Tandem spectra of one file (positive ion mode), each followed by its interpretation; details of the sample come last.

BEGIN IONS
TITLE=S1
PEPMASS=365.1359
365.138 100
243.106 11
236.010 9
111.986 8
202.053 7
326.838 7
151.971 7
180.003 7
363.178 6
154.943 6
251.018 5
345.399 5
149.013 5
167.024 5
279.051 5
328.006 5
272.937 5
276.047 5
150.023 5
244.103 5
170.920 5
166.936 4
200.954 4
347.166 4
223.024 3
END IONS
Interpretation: Best ion formula, uncertain: C20H22NaO5+. A better scan would help confirm this. Retention time: 0.7 min.

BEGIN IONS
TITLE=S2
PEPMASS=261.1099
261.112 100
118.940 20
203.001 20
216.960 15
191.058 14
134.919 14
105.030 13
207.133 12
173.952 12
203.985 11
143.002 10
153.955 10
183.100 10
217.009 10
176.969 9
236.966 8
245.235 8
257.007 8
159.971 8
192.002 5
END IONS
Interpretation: Best ion formula, uncertain: C13H18NaO4+. This ion alone may not settle the call. Some main peaks are unassigned, so the spectrum may be mixed. Retention time: 0.7 min.

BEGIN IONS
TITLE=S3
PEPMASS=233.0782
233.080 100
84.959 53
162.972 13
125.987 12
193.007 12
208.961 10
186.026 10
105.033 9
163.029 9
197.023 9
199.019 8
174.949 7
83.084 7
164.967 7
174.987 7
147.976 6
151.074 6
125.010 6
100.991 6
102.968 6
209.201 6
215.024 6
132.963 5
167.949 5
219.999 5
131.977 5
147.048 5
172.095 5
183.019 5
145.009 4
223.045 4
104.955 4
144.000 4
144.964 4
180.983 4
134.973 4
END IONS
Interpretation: Ion formula C11H14NaO4+; adduct and structure open. This ion alone may not settle the call. Some main peaks are unassigned, so the spectrum may be mixed. Retention time: 1.1 min.

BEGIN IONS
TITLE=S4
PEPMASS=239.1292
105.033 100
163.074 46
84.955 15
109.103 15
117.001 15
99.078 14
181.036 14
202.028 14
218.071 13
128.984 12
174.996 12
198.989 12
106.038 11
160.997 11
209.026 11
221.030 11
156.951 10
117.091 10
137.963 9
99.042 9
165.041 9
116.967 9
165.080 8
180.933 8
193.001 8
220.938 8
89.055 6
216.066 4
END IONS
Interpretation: Ion formula C13H19O4+; adduct and structure open. A better scan would help confirm this. Some main peaks are unassigned, so the spectrum may be mixed. Retention time: 0.9 min.

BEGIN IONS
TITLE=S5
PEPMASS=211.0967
149.059 100 C9H9O2+ (*CCOC(=O)c1ccccc1)
105.032 82
77.038 15 C6H5+ phenyl
108.989 9
106.035 8
134.939 6
123.067 5
149.005 5
150.062 5
186.939 4
129.020 4
146.023 4
149.943 4
163.939 4
170.976 4
87.007 4
136.976 4
190.997 3
193.029 3
192.184 3
149.028 3
END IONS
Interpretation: [M+H]+ of C11H14O4, probably 2-(2-Hydroxyethoxy)ethyl benzoate, O=C(OCCOCCO)c1ccccc1. Class: Benzene and substituted derivatives. A better scan would help confirm this. Confidence 0.77. Retention time: 1.1 min.
Chance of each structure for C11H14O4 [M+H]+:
- 0.77 2-(2-Hydroxyethoxy)ethyl benzoate, O=C(OCCOCCO)c1ccccc1
- 0.23 none of these

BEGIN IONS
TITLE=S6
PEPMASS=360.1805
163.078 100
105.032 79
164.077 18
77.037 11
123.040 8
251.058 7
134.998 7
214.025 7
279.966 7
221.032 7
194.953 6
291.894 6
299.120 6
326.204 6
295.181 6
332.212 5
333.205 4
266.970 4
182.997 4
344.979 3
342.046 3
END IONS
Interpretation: Ion formula C20H26NO5+; adduct and structure open. A better scan would help confirm this. Some main peaks are unassigned, so the spectrum may be mixed. Retention time: 0.8 min.

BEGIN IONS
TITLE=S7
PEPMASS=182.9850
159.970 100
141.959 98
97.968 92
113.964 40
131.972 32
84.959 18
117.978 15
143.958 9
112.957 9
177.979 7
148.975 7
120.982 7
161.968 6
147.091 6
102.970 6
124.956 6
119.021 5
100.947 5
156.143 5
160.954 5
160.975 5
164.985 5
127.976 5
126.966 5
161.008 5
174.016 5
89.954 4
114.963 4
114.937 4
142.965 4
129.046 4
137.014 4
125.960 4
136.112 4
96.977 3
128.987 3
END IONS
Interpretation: Reads as inorganic or metal-containing ion. Confidence 0.80. Retention time: 1.0 min.

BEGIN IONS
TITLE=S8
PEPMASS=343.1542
163.075 100 C10H11O2+
105.034 35 C7H5O+
164.078 13
106.038 6
237.149 4
206.904 3
276.123 3
131.088 3
128.116 3
157.088 3
164.058 3
163.037 3
165.082 3
307.031 3
237.061 2
304.007 2
341.047 2
141.962 2
215.030 2
110.068 2
197.064 2
196.015 2
END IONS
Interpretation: [M+H]+ of C20H22O5; a weak lead is Di(propylene glycol) dibenzoate, CC(COCC(C)OC(=O)c1ccccc1)OC(=O)c1ccccc1 or something close to it. A better scan would help confirm this. Confidence 0.69. Retention time: 0.7 min.
Chance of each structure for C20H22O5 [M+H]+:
- 0.39 Di(propylene glycol) dibenzoate, CC(COCC(C)OC(=O)c1ccccc1)OC(=O)c1ccccc1
- 0.08 3-(2-benzoyloxypropoxy)propyl benzoate, CC(COCCCOC(=O)c1ccccc1)OC(=O)c1ccccc1
- 0.06 2-(2-benzoyloxypropoxy)propyl benzoate, CC(COC(=O)c1ccccc1)OCC(C)OC(=O)c1ccccc1
- 0.47 none of these

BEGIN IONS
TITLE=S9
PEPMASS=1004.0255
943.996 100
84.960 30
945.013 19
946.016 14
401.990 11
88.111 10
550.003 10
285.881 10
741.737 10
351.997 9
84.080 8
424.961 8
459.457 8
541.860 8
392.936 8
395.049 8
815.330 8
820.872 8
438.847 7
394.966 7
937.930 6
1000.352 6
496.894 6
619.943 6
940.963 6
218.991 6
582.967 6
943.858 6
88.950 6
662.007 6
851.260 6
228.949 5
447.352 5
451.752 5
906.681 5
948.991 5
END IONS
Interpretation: Low-mass fragments fit 88.111 C5H14N+, 84.080 C5H10N+. Retention time: 1.0 min.

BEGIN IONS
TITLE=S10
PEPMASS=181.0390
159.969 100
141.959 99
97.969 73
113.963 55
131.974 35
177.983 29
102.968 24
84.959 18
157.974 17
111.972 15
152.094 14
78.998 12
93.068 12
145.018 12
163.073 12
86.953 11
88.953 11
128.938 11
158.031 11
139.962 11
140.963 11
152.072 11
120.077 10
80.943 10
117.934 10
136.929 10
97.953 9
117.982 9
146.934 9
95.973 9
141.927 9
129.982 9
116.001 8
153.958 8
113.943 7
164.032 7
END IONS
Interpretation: Reads as inorganic or metal-containing ion. Confidence 0.80. Retention time: 0.9 min.

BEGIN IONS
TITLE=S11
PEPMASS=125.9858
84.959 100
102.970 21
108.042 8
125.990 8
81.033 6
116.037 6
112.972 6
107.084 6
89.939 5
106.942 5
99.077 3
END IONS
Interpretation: Likely calcium adduct ion: CaC3H4NO2+. Confidence 0.65. Retention time: 1.2 min.

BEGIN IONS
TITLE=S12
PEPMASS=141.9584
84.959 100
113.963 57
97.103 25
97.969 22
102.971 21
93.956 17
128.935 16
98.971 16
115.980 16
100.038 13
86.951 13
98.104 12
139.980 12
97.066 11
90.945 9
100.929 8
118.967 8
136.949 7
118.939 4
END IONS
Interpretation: Reads as inorganic or metal-containing ion. A better scan would help confirm this. Confidence 0.78. Retention time: 1.1 min.

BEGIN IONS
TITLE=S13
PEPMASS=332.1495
149.060 100 C9H9O2+ (*CCOC(=O)c1ccccc1)
105.033 35 C7H5O+ benzoyl
150.063 11
95.044 4
149.024 3
77.037 3
151.070 3
83.928 3
119.089 2
263.083 2
END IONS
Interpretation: Diethylene glycol dibenzoate, O=C(OCCOCCOC(=O)c1ccccc1)c1ccccc1; C18H18O5, [M+NH4]+. No standard was run. Class: Benzene and substituted derivatives. A better scan would help confirm this. Confidence 0.91. Retention time: 1.2 min.
Chance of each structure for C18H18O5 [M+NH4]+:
- 0.91 Diethylene glycol dibenzoate, O=C(OCCOCCOC(=O)c1ccccc1)c1ccccc1
- 0.09 none of these

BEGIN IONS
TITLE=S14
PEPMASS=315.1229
149.060 100 C9H9O2+ (*CCOC(=O)c1ccccc1)
105.033 22 C7H5O+ benzoyl
150.064 12
77.041 3
151.061 3
197.016 2
END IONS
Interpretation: [M+H]+ of C18H18O5, probably Diethylene glycol dibenzoate, O=C(OCCOCCOC(=O)c1ccccc1)c1ccccc1. Confidence 0.84. Retention time: 1.1 min.
Chance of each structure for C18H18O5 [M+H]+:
- 0.84 Diethylene glycol dibenzoate, O=C(OCCOCCOC(=O)c1ccccc1)c1ccccc1
- 0.16 none of these

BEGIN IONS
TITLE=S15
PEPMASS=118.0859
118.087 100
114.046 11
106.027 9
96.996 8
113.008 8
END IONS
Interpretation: Best ion formula, uncertain: C5H12NO2+. A better scan would help confirm this. Retention time: 0.7 min.

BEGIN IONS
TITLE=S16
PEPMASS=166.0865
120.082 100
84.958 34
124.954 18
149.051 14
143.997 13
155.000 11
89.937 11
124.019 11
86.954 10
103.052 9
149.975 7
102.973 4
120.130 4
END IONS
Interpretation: Ion C9H12NO2+, likely [M+H]+ of C9H11NO2; structure open. Retention time: 1.0 min.

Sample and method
Acquired on: maXis
Run type: blank
Study: CMI - UVA Fecal Metabolomics 10.11.2018
Keywords: CMI, GNPS, Fecal, Metabolomics
